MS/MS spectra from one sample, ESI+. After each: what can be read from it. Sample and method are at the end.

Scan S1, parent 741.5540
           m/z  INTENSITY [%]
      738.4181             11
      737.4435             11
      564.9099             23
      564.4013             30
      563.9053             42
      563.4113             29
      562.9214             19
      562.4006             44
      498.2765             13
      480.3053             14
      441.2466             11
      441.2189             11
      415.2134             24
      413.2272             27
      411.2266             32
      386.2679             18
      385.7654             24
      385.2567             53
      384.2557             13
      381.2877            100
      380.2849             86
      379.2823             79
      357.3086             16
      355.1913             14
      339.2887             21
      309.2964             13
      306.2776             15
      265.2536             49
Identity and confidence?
Candidate ion formulas, none certain: C41H78N2O7P+ (82% of fragment height). Observed at 10.0 min.

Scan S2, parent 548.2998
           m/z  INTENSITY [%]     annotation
      546.4094              5
      533.2865             12
      532.2797             22
      531.2745             93 C33H39O6+ (NH3 lost)
      527.9915              7
      513.2984              5
      506.5081              5
      419.1823              6 C26H27O5+ (C7H15NO lost)
      411.1585              5
      405.2434              5 C27H33O3+ (C6H9NO3 lost)
      397.1963             19
      339.1340              5
      327.9390              7
      307.1139              6
      295.2271              5    C18H31O3+
      279.2209              5
      264.1285             10
      263.1260             27    C15H19O4+
      261.1105              7    C15H17O4+
      185.1522              5    C11H21O2+
      157.1013              5      C12H13+
      135.0768              5
      133.0638             13       C9H9O+
      123.0848              5
      121.0899              5
      120.0884             16
      119.0843            100       C9H11+
      111.0415              7
Best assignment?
C33H42NO6+; most likely C33H38O6 as [M+NH4]+. No structure assigned. A better scan would help confirm this. Observed at 10.1 min.

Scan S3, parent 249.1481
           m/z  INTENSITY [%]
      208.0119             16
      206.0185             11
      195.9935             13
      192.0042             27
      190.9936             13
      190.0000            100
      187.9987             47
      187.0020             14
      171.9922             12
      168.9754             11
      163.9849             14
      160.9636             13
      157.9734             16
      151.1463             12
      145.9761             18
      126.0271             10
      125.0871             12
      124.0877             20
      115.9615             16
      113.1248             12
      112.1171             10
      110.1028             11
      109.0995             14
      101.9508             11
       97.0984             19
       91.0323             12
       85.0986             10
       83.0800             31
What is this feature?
Ion formula probably C15H21O3+. Much of the strong signal is not assigned to this ion. Observed at 10.7 min.

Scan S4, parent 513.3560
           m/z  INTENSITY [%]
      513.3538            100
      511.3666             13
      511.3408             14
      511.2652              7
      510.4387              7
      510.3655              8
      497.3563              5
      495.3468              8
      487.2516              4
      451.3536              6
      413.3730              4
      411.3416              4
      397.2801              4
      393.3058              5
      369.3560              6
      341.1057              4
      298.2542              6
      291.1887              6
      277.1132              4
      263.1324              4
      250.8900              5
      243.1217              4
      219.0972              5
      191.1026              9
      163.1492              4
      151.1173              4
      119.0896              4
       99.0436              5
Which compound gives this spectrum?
Ion formula probably C30H50NaO5+. A better scan would help confirm this. Observed at 10.6 min.

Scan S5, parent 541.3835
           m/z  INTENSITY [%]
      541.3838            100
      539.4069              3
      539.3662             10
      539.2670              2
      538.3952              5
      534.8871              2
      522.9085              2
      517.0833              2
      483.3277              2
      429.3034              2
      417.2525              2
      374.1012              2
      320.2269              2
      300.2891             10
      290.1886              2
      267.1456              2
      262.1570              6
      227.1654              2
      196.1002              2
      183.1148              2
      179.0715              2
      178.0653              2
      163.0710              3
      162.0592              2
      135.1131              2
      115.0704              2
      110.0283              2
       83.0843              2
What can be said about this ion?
Ion formula probably C32H54NaO5+. Another ion of the same compound would help confirm this. Observed at 11.3 min.

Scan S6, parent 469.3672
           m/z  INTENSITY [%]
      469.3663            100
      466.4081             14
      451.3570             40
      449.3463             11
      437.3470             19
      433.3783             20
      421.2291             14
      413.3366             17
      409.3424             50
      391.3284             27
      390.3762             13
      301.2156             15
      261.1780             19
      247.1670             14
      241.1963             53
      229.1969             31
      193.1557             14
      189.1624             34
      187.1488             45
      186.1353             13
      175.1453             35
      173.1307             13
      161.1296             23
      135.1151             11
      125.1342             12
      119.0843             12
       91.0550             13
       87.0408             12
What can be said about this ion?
Composition C31H49O3+; not identified further. Observed at 10.0 min.

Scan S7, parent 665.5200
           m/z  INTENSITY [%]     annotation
      665.5251             49 C35H74N2O7P+ precursor
      662.4566              5
      590.1653              7
      574.5209              6
      526.5085              9
      525.5112             33
      525.4478              6
      524.5030            100 C33H66NO3+ (C2H8NO4P lost)
      523.9138              6
      523.0783              5
      510.9938              5
      508.6906              5
      507.5035              7
      506.4959              7
      440.2560              6
      400.1510              6
      308.2864              6
      298.2786              8
      295.2078              5
      294.2772              7    C19H36NO+
      252.2678              9     C17H34N+
      217.0401              5
      203.1445              5
      125.0697              5     C6H9N2O+
      123.1219              8
      121.0635              5
      117.0918              6     C6H13O2+
      104.0347              6     C3H6NO3+
Which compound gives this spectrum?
C35H74N2O7P+; most likely C35H73N2O7P as [M+H]+. No structure assigned. Class: Organic phosphoric acids and derivatives. A better scan would help confirm this. Observed at 10.9 min.

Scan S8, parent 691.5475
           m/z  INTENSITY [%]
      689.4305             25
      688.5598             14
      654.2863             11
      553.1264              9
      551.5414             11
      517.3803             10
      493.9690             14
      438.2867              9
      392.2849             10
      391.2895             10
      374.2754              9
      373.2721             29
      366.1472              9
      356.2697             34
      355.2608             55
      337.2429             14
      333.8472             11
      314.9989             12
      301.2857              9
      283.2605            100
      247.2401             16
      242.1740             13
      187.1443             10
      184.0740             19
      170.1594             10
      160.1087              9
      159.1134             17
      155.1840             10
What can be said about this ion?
Ion formula probably C42H75O7+. A better scan would help confirm this. Observed at 11.2 min.

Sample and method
Source: Mus musculus
Acquired on: maXis
Preparation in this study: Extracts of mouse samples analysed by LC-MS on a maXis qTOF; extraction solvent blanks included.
Genotype: Iga knockout
Model: MUP-uPA
Project: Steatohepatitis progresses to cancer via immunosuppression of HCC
